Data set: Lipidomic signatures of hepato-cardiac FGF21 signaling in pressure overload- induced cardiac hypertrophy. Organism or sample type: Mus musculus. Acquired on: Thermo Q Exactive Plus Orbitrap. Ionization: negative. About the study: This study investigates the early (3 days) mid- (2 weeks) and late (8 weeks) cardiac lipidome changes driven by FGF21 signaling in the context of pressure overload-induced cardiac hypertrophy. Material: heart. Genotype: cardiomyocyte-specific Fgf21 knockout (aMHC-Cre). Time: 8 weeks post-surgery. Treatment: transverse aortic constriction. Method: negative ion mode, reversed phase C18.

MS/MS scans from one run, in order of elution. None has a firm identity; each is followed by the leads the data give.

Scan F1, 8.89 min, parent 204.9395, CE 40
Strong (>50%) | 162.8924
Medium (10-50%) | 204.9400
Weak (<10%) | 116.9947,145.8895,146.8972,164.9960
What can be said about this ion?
Reads as inorganic or metal-containing ion.

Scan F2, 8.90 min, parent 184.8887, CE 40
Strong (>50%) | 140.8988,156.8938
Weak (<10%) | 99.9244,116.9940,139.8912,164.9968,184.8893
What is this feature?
Reads as inorganic or metal-containing ion.

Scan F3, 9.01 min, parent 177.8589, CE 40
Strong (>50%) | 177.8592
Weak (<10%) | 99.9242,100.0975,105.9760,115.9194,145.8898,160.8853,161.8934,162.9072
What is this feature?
Reads as inorganic or metal-containing ion.

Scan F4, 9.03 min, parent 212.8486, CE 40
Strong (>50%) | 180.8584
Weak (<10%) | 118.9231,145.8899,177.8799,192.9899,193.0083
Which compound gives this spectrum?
Reads as inorganic or metal-containing ion.

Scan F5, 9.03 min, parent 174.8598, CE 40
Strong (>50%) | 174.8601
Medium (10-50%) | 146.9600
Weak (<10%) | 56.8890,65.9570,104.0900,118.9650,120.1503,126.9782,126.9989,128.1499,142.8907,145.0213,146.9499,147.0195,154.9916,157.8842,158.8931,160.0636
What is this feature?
Reads as inorganic or metal-containing ion.

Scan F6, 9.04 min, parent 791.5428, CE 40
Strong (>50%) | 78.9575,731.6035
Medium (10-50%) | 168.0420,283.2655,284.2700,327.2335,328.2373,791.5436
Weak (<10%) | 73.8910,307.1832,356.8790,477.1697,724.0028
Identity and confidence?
Ion formula C45H77NO8P-; adduct and structure open. What was isolated is the M+1 isotope of that ion.

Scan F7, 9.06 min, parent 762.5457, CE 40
Strong (>50%) | 61.9868,255.2330 [C16H31O2-],329.2487 [C22H33O2-]
Medium (10-50%) | 78.9574,702.5452,762.5413 [C44H77NO7P- precursor]
Weak (<10%) | 73.9348,224.2590,450.2967,626.0537,702.9062
What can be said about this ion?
Best ion formula, uncertain: C44H77NO7P-. The spectrum may be mixed.

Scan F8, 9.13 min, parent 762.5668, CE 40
Strong (>50%) | 61.9868,255.2330 [C16H31O2-],329.2490 [C22H33O2-]
Medium (10-50%) | 78.9574,702.5455 [C39H77NO7P- (C2H4O2 lost)]
Weak (<10%) | 58.0025,75.9117,87.0882,94.9940,154.9009,244.8730,303.2339,383.7638,450.2994 [C22H45NO6P-],614.4163
What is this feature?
Best ion formula, uncertain: C41H81NO9P-. Likely class: Glycerophospholipids. The spectrum may be mixed.
